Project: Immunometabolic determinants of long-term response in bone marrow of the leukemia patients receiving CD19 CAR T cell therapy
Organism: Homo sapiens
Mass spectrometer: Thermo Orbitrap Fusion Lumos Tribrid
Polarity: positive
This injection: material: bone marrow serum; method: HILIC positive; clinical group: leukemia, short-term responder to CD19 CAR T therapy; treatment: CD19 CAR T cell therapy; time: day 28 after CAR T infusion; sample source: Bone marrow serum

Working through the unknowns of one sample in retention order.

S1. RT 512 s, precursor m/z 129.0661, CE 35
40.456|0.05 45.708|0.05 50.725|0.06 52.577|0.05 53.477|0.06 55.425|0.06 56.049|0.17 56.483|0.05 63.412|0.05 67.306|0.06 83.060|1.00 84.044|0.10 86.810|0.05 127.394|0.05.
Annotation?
Ion formula C5H9N2O2+; adduct and structure open. Likely class: Carboxylic acids and derivatives. (p = 1.00).
Peaks:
84.044: C4H6NO+ (loss of CH3NO)
83.060: C4H7N2+ (loss of CH2O2)
56.049: C3H6N+ (loss of C2H3NO2)
Structure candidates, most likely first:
0.30 Glutamine, NC(=O)CCC(N)C(=O)O as [M+H-H2O]+
0.17 2-Amino-4-cyanobutanoic acid, N#CCCC(N)C(=O)O as [M+H]+
0.06 5-amino-3,4-dihydro-2H-pyrrole-2-carboxylic acid, NC1=NC(C(=O)O)CC1 as [M+H]+
0.47 none of these

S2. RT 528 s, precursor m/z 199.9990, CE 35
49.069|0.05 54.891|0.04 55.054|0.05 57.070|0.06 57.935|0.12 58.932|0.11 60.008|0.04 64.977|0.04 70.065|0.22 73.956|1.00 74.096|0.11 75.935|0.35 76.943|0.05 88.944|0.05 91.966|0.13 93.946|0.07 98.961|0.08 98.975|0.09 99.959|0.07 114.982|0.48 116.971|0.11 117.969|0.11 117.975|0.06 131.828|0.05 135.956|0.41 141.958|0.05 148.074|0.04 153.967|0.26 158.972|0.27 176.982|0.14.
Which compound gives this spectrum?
Reads as inorganic or metal-containing ion. (p = 0.80)

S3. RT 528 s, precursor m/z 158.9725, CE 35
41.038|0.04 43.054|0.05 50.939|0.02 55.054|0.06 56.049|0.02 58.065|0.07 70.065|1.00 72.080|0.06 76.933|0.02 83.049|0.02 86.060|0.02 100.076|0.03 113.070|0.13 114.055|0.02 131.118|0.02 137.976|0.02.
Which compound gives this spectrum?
Unassigned. The spectrum may be mixed.

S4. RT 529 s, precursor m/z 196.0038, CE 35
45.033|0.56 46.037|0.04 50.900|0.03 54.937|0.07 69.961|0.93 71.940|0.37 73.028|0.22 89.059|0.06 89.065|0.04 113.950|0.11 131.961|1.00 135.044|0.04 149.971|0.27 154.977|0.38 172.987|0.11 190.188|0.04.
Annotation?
Reads as inorganic or metal-containing ion. (p = 0.80)

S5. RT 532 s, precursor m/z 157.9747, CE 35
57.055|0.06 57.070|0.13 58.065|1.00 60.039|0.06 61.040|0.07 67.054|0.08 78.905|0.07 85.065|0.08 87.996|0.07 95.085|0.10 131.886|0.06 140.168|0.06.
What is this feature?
No annotation.

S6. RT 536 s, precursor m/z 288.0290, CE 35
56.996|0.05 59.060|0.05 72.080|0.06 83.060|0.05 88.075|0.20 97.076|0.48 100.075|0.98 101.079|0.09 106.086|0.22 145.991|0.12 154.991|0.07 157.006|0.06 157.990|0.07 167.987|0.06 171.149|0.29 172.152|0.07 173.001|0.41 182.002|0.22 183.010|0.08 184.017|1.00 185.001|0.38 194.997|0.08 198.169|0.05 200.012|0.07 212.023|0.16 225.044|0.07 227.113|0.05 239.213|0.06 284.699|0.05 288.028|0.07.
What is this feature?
Small ions: 97.076 C5H9N2+, 83.060 C4H7N2+, 72.080 C4H10N+, 59.060 C2H7N2+.

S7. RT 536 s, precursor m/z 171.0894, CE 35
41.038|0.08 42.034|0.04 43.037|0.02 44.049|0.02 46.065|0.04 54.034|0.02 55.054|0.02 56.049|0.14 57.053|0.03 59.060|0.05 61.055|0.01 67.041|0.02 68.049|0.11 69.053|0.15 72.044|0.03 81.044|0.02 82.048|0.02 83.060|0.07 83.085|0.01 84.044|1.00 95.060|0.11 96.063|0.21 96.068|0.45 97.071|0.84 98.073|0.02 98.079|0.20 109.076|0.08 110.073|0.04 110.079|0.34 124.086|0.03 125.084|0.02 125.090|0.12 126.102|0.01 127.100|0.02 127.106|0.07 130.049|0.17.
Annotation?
Small ions: 130.049 C5H8NO3+, 109.076 C6H9N2+, 95.060 C5H7N2+, 83.060 C4H7N2+, 68.049 C4H6N+, 56.049 C3H6N+, 41.038 C3H5+. The spectrum may be mixed.

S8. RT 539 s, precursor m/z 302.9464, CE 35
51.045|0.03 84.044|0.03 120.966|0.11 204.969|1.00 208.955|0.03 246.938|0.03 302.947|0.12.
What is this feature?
Reads as inorganic or metal-containing ion. (p = 0.65)

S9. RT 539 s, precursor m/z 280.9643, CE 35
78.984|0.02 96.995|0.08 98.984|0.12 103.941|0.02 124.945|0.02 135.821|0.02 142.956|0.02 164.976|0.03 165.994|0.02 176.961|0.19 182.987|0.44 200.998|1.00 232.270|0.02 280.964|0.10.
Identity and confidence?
Formula candidates: C4H11O8P2S+ 0.09. Neutral losses: HPO3 to 200.998, H3PO4 to 182.987.

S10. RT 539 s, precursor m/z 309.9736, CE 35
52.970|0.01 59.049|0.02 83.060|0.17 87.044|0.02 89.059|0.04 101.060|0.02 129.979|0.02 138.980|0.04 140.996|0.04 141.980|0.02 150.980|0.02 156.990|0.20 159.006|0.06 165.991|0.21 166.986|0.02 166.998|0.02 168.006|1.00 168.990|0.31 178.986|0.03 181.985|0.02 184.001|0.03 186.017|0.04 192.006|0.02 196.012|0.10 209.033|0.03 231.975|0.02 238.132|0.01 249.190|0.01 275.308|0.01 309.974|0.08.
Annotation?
Formula candidates: C5H6N5O7P2+ 0.48. Small ions: 83.060 C4H7N2+.

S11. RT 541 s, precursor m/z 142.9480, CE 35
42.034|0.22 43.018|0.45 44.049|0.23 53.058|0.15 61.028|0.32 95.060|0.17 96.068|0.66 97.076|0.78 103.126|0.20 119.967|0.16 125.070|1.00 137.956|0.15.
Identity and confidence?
Unknown.

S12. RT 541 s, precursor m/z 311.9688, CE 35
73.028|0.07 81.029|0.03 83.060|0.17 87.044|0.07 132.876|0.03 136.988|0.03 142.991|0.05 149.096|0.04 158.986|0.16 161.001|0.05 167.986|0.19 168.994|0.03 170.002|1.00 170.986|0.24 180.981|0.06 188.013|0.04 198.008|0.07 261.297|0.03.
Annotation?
Small ions: 87.044 C4H7O2+, 83.060 C4H7N2+, 73.028 C3H5O2+.

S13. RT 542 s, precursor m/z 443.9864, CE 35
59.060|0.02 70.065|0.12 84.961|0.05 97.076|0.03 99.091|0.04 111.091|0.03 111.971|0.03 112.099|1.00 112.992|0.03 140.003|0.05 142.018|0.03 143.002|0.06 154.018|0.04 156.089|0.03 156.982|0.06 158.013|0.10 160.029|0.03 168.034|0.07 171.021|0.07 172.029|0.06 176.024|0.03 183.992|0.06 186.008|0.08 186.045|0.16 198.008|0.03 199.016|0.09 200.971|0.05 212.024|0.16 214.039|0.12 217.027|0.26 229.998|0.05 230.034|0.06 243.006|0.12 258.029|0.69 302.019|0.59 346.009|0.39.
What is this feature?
Reads as iron adduct ion (FeC14H14NO12+). (p = 0.77)

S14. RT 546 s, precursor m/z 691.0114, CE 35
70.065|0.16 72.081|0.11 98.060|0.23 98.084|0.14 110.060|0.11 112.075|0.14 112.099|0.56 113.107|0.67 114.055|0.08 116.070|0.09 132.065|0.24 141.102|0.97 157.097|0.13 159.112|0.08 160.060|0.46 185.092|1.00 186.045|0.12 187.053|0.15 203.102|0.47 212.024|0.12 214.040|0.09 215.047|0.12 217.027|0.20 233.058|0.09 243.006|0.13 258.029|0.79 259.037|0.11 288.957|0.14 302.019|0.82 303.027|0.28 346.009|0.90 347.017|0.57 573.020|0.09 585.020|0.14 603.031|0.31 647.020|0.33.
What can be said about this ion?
Possibly a dimer of the ion at 346.009. Neutral losses: CO2 to 647.020. Small ions: 160.060 C6H10NO4+, 159.112 C7H15N2O2+, 157.097 C7H13N2O2+, 141.102 C7H13N2O+, 132.065 C5H10NO3+, 116.070 C5H10NO2+, 114.055 C5H8NO2+, 113.107 C6H13N2+, 112.075 C6H10NO+, 110.060 C6H8NO+, 98.060 C5H8NO+, 72.081 C4H10N+, 70.065 C4H8N+.

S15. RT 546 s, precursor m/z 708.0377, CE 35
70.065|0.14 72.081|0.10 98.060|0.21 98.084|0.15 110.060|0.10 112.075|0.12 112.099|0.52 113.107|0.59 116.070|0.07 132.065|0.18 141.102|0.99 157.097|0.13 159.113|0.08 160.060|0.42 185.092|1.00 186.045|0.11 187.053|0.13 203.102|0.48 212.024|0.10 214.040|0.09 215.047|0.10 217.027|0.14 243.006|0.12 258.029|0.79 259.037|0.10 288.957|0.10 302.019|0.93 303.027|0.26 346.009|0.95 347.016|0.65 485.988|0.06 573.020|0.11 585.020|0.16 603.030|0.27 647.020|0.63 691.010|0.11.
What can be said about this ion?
Neutral losses: NH3 to 691.010. Small ions: 160.060 C6H10NO4+, 159.113 C7H15N2O2+, 157.097 C7H13N2O2+, 141.102 C7H13N2O+, 132.065 C5H10NO3+, 116.070 C5H10NO2+, 113.107 C6H13N2+, 112.075 C6H10NO+, 110.060 C6H8NO+, 98.060 C5H8NO+, 72.081 C4H10N+, 70.065 C4H8N+.

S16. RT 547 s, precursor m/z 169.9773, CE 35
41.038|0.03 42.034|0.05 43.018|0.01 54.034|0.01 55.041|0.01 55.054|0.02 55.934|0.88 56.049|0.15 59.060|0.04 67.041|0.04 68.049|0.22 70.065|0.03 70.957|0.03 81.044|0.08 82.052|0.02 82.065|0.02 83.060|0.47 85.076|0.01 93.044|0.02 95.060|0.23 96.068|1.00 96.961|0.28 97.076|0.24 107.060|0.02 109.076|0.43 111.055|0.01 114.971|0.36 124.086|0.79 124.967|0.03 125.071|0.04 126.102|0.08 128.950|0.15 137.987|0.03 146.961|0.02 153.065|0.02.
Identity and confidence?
Reads as inorganic or metal-containing ion. This scan alone may not settle the call. (p = 0.78) The spectrum may be mixed.
